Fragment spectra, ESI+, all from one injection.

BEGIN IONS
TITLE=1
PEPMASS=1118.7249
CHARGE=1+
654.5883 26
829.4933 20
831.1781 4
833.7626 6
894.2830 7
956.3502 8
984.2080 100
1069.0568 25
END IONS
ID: Tentative composition C60H96N9O11+. This ion alone may not settle the call. Some main peaks are unassigned, so the spectrum may be mixed. RT = 22.6 min Collision energy 35.

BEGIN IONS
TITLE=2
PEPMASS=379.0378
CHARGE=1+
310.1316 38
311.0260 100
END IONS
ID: Reads as inorganic or metal-containing ion. A better scan would help confirm this. (p = 0.78). RT = 23.8 min Collision energy 35.

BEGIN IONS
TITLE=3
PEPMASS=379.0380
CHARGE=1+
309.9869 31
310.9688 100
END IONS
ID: Reads as inorganic or metal-containing ion. A better scan would help confirm this. (p = 0.78). RT = 23.8 min Collision energy 35.

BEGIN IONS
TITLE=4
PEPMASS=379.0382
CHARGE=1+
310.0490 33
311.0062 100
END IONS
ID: Reads as inorganic or metal-containing ion. A better scan would help confirm this. (p = 0.78). RT = 21.4 min Collision energy 35.

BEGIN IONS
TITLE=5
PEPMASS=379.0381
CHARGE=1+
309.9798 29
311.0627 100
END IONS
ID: Reads as inorganic or metal-containing ion. A better scan would help confirm this. (p = 0.78). RT = 21.4 min Collision energy 35.

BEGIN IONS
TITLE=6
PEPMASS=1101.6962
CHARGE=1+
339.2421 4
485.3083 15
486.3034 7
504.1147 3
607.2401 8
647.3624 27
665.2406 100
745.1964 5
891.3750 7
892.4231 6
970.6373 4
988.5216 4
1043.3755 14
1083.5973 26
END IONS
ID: [M+H]+ of C60H92N8O11; a weak lead is Aureobasidin A, CCC(C)C1NC(=O)C2CCCN2C(=O)C(Cc2ccccc2)N(C)C(=O)C(Cc2ccccc2)NC(=O)C(C(C)C)N(C)C(=O)C(C(C)CC)OC(=O)C(C(C)(C)O)N(C)C(=O)C(CC(C)C)NC(=O)C(C(C)C)N(C)C1=O or something close to it. (p = 0.56). RT = 23.4 min Collision energy 35.
Ranked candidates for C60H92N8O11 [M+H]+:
  0.56 Aureobasidin A, CCC(C)C1NC(=O)C2CCCN2C(=O)C(Cc2ccccc2)N(C)C(=O)C(Cc2ccccc2)NC(=O)C(C(C)C)N(C)C(=O)C(C(C)CC)OC(=O)C(C(C)(C)O)N(C)C(=O)C(CC(C)C)NC(=O)C(C(C)C)N(C)C1=O
  0.44 other
Peak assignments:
  665.2406 = C33H37N4O11+

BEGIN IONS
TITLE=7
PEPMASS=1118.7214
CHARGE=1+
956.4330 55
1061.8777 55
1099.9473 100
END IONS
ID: Tentative composition C60H96N9O11+. This ion alone may not settle the call. Some main peaks are unassigned, so the spectrum may be mixed. RT = 21.9 min Collision energy 35.

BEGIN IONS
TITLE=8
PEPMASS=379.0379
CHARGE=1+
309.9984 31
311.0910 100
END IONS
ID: Reads as inorganic or metal-containing ion. A better scan would help confirm this. (p = 0.78). RT = 21.0 min Collision energy 35.

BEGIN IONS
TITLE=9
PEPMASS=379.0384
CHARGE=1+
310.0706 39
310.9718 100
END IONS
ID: Reads as inorganic or metal-containing ion. A better scan would help confirm this. (p = 0.78). RT = 21.4 min Collision energy 35.

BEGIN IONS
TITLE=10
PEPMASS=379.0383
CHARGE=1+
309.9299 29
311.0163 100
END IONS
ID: Reads as inorganic or metal-containing ion. A better scan would help confirm this. (p = 0.78). RT = 20.9 min Collision energy 35.

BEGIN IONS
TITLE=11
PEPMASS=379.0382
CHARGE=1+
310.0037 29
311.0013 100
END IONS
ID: Reads as inorganic or metal-containing ion. A better scan would help confirm this. (p = 0.78). RT = 21.3 min Collision energy 35.

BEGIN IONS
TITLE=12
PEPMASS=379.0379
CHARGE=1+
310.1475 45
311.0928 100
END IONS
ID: Reads as inorganic or metal-containing ion. A better scan would help confirm this. (p = 0.78). RT = 21.3 min Collision energy 35.

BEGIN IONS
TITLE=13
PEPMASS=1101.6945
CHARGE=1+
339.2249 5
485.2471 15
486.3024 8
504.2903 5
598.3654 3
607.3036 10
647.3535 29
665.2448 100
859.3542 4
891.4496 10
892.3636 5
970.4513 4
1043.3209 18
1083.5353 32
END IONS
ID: [M+H]+ of C60H92N8O11; a weak lead is Aureobasidin A, CCC(C)C1NC(=O)C2CCCN2C(=O)C(Cc2ccccc2)N(C)C(=O)C(Cc2ccccc2)NC(=O)C(C(C)C)N(C)C(=O)C(C(C)CC)OC(=O)C(C(C)(C)O)N(C)C(=O)C(CC(C)C)NC(=O)C(C(C)C)N(C)C1=O or something close to it. (p = 0.56). RT = 21.4 min Collision energy 35.
Ranked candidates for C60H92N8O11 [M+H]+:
  0.56 Aureobasidin A, CCC(C)C1NC(=O)C2CCCN2C(=O)C(Cc2ccccc2)N(C)C(=O)C(Cc2ccccc2)NC(=O)C(C(C)C)N(C)C(=O)C(C(C)CC)OC(=O)C(C(C)(C)O)N(C)C(=O)C(CC(C)C)NC(=O)C(C(C)C)N(C)C1=O
  0.44 other
Peak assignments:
  665.2448 = C33H37N4O11+

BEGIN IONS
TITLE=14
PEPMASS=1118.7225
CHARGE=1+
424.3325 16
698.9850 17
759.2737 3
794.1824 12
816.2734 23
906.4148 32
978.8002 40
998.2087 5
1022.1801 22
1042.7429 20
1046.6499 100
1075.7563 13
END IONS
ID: Tentative composition C60H96N9O11+. This ion alone may not settle the call. Some main peaks are unassigned, so the spectrum may be mixed. RT = 23.8 min Collision energy 35.

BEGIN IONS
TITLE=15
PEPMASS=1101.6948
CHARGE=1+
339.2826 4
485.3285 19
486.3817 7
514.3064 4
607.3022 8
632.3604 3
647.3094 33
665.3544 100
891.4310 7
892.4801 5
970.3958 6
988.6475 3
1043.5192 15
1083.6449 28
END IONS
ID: [M+H]+ of C60H92N8O11; a weak lead is Aureobasidin A, CCC(C)C1NC(=O)C2CCCN2C(=O)C(Cc2ccccc2)N(C)C(=O)C(Cc2ccccc2)NC(=O)C(C(C)C)N(C)C(=O)C(C(C)CC)OC(=O)C(C(C)(C)O)N(C)C(=O)C(CC(C)C)NC(=O)C(C(C)C)N(C)C1=O or something close to it. A better scan would help confirm this. (p = 0.52). RT = 22.2 min Collision energy 35.
Ranked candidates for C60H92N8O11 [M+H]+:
  0.52 Aureobasidin A, CCC(C)C1NC(=O)C2CCCN2C(=O)C(Cc2ccccc2)N(C)C(=O)C(Cc2ccccc2)NC(=O)C(C(C)C)N(C)C(=O)C(C(C)CC)OC(=O)C(C(C)(C)O)N(C)C(=O)C(CC(C)C)NC(=O)C(C(C)C)N(C)C1=O
  0.04 CCC(C)C1OC(=O)C(C(C)(C)O)N(C)C(=O)C(CC(C)C)NC(=O)C(C(C)C)N(C)C(=O)C(CC(C)C)NC(=O)C2CCCN2C(=O)C(Cc2ccccc2)N(C)C(=O)C(Cc2ccccc2)NC(=O)C(C(C)C)N(C)C1=O
  0.44 other
Peak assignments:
  892.4801 = C46H66N7O11+

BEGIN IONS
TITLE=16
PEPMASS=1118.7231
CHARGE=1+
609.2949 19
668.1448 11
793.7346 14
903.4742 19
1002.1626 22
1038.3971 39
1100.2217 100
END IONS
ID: Tentative composition C60H96N9O11+. This ion alone may not settle the call. Some main peaks are unassigned, so the spectrum may be mixed. RT = 21.8 min Collision energy 35.

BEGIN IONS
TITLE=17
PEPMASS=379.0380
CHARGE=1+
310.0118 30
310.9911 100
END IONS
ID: Reads as inorganic or metal-containing ion. A better scan would help confirm this. (p = 0.78). RT = 21.5 min Collision energy 35.

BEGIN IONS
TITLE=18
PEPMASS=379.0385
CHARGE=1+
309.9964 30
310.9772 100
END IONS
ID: Reads as inorganic or metal-containing ion. A better scan would help confirm this. (p = 0.78). RT = 21.0 min Collision energy 35.

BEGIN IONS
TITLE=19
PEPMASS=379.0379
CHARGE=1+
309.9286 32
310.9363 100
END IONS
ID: Reads as inorganic or metal-containing ion. A better scan would help confirm this. (p = 0.78). RT = 23.8 min Collision energy 35.

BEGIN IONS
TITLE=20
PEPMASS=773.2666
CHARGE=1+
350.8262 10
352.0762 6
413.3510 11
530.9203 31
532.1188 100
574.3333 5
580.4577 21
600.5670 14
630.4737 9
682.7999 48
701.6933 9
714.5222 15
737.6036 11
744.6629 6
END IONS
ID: Tentative composition C34H46NO19+. What was isolated is the M+1 isotope of that ion. RT = 23.3 min Collision energy 35.

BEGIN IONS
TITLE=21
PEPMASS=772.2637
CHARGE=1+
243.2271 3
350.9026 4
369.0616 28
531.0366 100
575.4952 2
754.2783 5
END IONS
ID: Tentative composition C34H46NO19+. A better scan would help confirm this. Some main peaks are unassigned, so the spectrum may be mixed. RT = 23.3 min Collision energy 35.

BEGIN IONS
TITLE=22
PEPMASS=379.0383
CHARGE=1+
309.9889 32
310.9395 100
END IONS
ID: Reads as inorganic or metal-containing ion. A better scan would help confirm this. (p = 0.78). RT = 23.7 min Collision energy 35.

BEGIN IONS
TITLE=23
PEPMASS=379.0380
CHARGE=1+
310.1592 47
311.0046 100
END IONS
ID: Reads as inorganic or metal-containing ion. A better scan would help confirm this. (p = 0.78). RT = 21.3 min Collision energy 35.

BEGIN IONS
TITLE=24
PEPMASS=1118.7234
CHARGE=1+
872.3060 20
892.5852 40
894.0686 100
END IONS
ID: Tentative composition C60H96N9O11+. This ion alone may not settle the call. Some main peaks are unassigned, so the spectrum may be mixed. RT = 21.1 min Collision energy 35.

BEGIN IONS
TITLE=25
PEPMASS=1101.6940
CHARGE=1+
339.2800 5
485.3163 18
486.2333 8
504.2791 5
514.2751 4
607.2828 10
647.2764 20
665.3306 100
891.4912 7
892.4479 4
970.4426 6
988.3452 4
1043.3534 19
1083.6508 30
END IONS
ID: [M+H]+ of C60H92N8O11; a weak lead is Aureobasidin A, CCC(C)C1NC(=O)C2CCCN2C(=O)C(Cc2ccccc2)N(C)C(=O)C(Cc2ccccc2)NC(=O)C(C(C)C)N(C)C(=O)C(C(C)CC)OC(=O)C(C(C)(C)O)N(C)C(=O)C(CC(C)C)NC(=O)C(C(C)C)N(C)C1=O or something close to it. A better scan would help confirm this. (p = 0.52). RT = 22.6 min Collision energy 35.
Ranked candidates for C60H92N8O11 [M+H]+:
  0.52 Aureobasidin A, CCC(C)C1NC(=O)C2CCCN2C(=O)C(Cc2ccccc2)N(C)C(=O)C(Cc2ccccc2)NC(=O)C(C(C)C)N(C)C(=O)C(C(C)CC)OC(=O)C(C(C)(C)O)N(C)C(=O)C(CC(C)C)NC(=O)C(C(C)C)N(C)C1=O
  0.03 CCC(C)C1OC(=O)C(C(C)(C)O)N(C)C(=O)C(CC(C)C)NC(=O)C(C(C)C)N(C)C(=O)C(CC(C)C)NC(=O)C2CCCN2C(=O)C(Cc2ccccc2)N(C)C(=O)C(Cc2ccccc2)NC(=O)C(C(C)C)N(C)C1=O
  0.45 other

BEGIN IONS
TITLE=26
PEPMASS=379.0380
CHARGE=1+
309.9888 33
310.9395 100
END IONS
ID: Reads as inorganic or metal-containing ion. A better scan would help confirm this. (p = 0.78). RT = 21.2 min Collision energy 35.

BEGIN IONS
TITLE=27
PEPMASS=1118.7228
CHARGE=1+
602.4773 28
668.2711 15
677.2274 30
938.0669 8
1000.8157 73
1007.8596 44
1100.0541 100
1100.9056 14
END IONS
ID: Tentative composition C60H96N9O11+. This ion alone may not settle the call. Some main peaks are unassigned, so the spectrum may be mixed. RT = 23.1 min Collision energy 35.

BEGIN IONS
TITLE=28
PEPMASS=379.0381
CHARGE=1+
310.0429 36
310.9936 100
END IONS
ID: Reads as inorganic or metal-containing ion. A better scan would help confirm this. (p = 0.78). RT = 20.9 min Collision energy 35.

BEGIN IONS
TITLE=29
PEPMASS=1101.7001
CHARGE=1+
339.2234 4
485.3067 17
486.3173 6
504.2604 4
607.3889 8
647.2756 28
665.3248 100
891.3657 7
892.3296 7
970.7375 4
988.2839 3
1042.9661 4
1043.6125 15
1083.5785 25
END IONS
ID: [M+H]+ of C60H92N8O11; a weak lead is Aureobasidin A, CCC(C)C1NC(=O)C2CCCN2C(=O)C(Cc2ccccc2)N(C)C(=O)C(Cc2ccccc2)NC(=O)C(C(C)C)N(C)C(=O)C(C(C)CC)OC(=O)C(C(C)(C)O)N(C)C(=O)C(CC(C)C)NC(=O)C(C(C)C)N(C)C1=O or something close to it. (p = 0.56). RT = 20.9 min Collision energy 35.
Ranked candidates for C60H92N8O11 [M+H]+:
  0.56 Aureobasidin A, CCC(C)C1NC(=O)C2CCCN2C(=O)C(Cc2ccccc2)N(C)C(=O)C(Cc2ccccc2)NC(=O)C(C(C)C)N(C)C(=O)C(C(C)CC)OC(=O)C(C(C)(C)O)N(C)C(=O)C(CC(C)C)NC(=O)C(C(C)C)N(C)C1=O
  0.44 other
Peak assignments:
  1043.6125 = C56H83N8O11+ (C4H10 lost)

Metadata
Source given for the study: Brassica oleracea var. capitata
MS platform: LTQ-FT (Thermo Fisher Scientific)
Sample metadata: tissue: leaf; organism: Brassica oleracea var. capitata; cultivar: Kanpachi
Title: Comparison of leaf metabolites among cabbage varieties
